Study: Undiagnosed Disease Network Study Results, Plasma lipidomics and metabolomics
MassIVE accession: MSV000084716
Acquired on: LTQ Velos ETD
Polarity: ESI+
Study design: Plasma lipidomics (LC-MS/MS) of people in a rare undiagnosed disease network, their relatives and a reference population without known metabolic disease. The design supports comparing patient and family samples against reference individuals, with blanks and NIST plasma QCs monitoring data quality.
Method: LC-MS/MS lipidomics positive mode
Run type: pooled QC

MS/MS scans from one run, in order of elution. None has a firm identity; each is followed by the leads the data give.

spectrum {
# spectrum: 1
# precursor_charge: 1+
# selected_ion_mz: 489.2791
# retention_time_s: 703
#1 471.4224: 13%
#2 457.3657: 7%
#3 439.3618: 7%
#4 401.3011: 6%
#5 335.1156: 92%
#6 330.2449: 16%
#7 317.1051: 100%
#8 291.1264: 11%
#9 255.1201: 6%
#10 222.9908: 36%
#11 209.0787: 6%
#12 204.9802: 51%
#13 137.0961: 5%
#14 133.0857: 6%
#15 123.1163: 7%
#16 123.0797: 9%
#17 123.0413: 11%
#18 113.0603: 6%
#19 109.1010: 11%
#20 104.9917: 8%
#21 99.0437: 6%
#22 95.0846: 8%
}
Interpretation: Low-mass fragments fit 137.0961 C9H13O+, 133.0857 C6H13O3+, 123.1163 C9H15+, 123.0797 C8H11O+, 109.1010 C8H13+, 99.0437 C5H7O2+. No confident formula. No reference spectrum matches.

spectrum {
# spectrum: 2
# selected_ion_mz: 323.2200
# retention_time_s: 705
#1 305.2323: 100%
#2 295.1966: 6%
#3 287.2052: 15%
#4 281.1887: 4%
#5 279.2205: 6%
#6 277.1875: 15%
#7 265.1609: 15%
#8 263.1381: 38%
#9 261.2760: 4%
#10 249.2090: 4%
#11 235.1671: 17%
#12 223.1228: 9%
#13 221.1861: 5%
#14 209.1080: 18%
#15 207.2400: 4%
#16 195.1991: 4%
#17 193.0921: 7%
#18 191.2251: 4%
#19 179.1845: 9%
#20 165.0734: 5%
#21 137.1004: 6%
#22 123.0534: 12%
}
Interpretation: Tentative composition C19H31O4+. This scan alone may not settle the call.

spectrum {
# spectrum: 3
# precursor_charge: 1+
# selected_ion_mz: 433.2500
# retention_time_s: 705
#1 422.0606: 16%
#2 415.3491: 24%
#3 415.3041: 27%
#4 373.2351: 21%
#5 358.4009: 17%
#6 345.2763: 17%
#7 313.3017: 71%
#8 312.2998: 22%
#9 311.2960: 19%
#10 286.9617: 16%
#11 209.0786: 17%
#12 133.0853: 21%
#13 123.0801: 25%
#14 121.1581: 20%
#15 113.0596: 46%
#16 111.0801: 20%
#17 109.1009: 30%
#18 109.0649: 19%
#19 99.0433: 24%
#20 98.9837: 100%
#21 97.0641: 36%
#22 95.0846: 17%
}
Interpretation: Low-mass fragments fit 133.0853 C6H13O3+, 123.0801 C8H11O+, 113.0596 C6H9O2+, 111.0801 C7H11O+, 109.1009 C8H13+, 109.0649 C7H9O+, 97.0641 C6H9O+. No confident formula. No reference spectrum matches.
